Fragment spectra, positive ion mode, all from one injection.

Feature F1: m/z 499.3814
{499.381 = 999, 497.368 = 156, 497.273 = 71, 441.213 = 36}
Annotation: Tentative composition C32H51O4+. This scan alone may not settle the call. Elutes at 8.3 min.

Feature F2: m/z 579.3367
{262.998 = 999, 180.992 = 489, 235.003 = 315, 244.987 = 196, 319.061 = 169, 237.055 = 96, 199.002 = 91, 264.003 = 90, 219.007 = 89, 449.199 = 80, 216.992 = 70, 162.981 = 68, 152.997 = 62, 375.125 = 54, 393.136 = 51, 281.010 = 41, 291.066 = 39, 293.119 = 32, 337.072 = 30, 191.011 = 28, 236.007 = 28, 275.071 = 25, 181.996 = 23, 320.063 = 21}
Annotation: Tentative composition C28H52O10P+. This scan alone may not settle the call. Elutes at 8.2 min.

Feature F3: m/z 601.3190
{601.319 = 999 "precursor", 315.100 = 375, 545.255 = 158 "C24H43NaO10P+ (loss of C4H8)", 527.245 = 149 "C24H41NaO9P+ (loss of C4H10O)", 259.037 = 148, 179.070 = 126, 499.249 = 100, 471.182 = 88 "C20H33NaO9P+ (loss of C8H18O)", 316.103 = 54, 546.259 = 44, 528.247 = 42, 501.263 = 38, 443.184 = 36, 177.031 = 28, 500.252 = 27, 472.184 = 22, 445.202 = 18, 427.189 = 15 "C19H33NaO7P+ (loss of C9H18O3)", 260.040 = 14, 369.111 = 14, 371.127 = 13, 213.031 = 12, 159.020 = 12, 397.108 = 12, 241.025 = 12, 489.191 = 11, 287.105 = 11, 197.079 = 11, 215.047 = 10, 502.269 = 9, 415.117 = 9, 444.187 = 9, 425.176 = 9, 180.073 = 9}
Annotation: C28H51NaO10P+; most likely C28H51O10P as [M+Na]+. No structure assigned. This scan alone may not settle the call. Confidence 0.72. Elutes at 8.3 min.

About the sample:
Source: Homo sapiens
Acquired on: maXis
Preparation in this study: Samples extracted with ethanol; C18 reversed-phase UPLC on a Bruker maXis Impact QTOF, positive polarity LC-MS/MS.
Method: C18 RP-UPLC maXis Impact positive mode
Clinical group: healthy late preterm infant
Material: feces
